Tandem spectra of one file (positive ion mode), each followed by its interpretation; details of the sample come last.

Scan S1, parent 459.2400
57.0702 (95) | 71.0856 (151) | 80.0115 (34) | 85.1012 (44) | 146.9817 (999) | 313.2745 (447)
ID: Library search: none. Formula: undetermined. Fragments with one fitting formula: 71.0856 C5H11+, 57.0702 C4H9+. RT 374 s.

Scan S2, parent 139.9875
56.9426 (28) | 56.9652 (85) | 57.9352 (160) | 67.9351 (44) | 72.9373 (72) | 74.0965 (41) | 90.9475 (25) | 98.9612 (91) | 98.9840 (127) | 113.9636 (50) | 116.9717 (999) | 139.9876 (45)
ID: Likely inorganic or metal-containing ion. RT 373 s.

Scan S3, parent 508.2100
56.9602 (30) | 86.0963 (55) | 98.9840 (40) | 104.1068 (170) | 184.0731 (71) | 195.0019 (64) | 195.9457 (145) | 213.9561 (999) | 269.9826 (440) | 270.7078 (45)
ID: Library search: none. Formula candidates: C18H35N3NaO12+ (83% of fragment height). Fragments with one fitting formula: 104.1068 C5H14NO+, 86.0963 C5H12N+. Often a marker: 104.1068 (choline); isomers are possible. RT 372 s.

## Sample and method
Source: Mus musculus
Acquired on: Q Exactive
Preparation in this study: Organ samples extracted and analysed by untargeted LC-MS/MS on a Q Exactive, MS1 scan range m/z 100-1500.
Material: lung
Sex: female
Study: ABX 3D Mouse Plates 22-28
MassIVE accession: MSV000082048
